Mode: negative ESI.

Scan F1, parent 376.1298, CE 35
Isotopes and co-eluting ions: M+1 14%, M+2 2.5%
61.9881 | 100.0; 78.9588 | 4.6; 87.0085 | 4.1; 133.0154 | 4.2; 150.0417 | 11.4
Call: No confident formula. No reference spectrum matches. It comes off at 4.8 min.

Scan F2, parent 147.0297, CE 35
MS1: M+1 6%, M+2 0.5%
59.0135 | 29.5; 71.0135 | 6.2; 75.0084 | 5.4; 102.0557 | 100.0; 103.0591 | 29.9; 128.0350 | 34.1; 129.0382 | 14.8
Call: The ion is C5H7O5-. Some main peaks are unassigned, so the spectrum may be mixed. It comes off at 0.7 min.

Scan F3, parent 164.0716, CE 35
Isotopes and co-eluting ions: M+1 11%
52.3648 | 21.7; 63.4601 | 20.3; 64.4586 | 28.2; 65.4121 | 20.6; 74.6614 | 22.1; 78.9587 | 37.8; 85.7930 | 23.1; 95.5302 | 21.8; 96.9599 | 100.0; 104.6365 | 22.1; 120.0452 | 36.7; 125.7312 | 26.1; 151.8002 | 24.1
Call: The ion is C9H10NO2-. This scan alone may not settle the call. Some main peaks are unassigned, so the spectrum may be mixed. It comes off at 4.7 min.

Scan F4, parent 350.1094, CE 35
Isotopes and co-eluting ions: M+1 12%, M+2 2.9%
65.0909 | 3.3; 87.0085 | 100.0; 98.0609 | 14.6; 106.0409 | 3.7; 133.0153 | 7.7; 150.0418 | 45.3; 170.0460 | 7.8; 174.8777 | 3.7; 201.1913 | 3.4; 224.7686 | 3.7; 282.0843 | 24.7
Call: Likely formula C13H21NO10 ([M-H]-, ion C13H20NO10-). Likely class: Organooxygen compounds. This scan alone may not settle the call. It comes off at 3.1 min.
Peak assignments: 87.0085: C3H3O3-; 98.0609: C5H8NO-; 170.0460: C7H8NO4-
Chance of each structure for C13H21NO10 [M-H]-: N-Acetyl-9-O-acetylneuraminic acid, CC(=O)NC1C(O)CC(O)(C(=O)O)OC1C(O)C(O)COC(C)=O 44%; 7-O-Acetyl-N-acetylneuraminic acid, CC(=O)NC1C(O)CC(O)(C(=O)O)OC1C(OC(C)=O)C(O)CO 13%; CC(=O)NC1C(O)CC(O)(C(=O)O)OC1C(O)C(CO)OC(C)=O 5%; CC(=O)NC1C(OC(C)=O)CC(O)(C(=O)O)OC1C(O)C(O)CO 4%; other 34%

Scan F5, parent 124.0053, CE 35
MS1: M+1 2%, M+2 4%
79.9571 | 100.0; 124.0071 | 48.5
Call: Reads as inorganic or metal-containing ion. It comes off at 0.7 min.

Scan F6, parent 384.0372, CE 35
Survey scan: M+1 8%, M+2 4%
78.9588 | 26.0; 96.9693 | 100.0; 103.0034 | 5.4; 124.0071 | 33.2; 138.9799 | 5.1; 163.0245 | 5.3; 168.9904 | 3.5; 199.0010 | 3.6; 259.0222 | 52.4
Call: Tentative composition C8H19NO12PS-. This ion alone may not settle the call. It comes off at 0.8 min.
Peak assignments: 78.9588: O3P-; 96.9693: H2O4P-; 103.0034: C3H3O4-; 124.0071: C2H6NO3S-; 138.9799: C2H4O5P-; 163.0245: C5H7O6-; 259.0222: C6H12O9P-

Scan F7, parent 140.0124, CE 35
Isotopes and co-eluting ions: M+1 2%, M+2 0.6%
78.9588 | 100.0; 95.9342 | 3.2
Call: [M-H]- of C2H8NO4P, probably Ethanolamine phosphate, NCCOP(=O)(O)O. Likely class: Organic phosphoric acids and derivatives. It comes off at 0.7 min.
Peak assignments: 78.9588: O3P- metaphosphate
Chance of each structure for C2H8NO4P [M-H]-: Ethanolamine phosphate, NCCOP(=O)(O)O 85%; other 15%

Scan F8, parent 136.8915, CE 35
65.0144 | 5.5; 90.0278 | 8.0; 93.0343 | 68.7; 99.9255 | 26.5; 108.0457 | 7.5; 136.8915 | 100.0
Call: No confident formula. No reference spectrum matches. It comes off at 2.1 min.

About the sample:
Organism or sample type: Homo sapiens
MS platform: Thermo Fusion Tribrid Orbitrap
Clinical group: ulcerative colitis
Treatment: after FMT-AID
Material: colon biopsy
This injection: chromatography: Reversed phase; ACQUITY UPLC CSH C18 (100 x 1 mm, 1.7 um); sample source: Biopsy; factor: Post-FMT
Dataset: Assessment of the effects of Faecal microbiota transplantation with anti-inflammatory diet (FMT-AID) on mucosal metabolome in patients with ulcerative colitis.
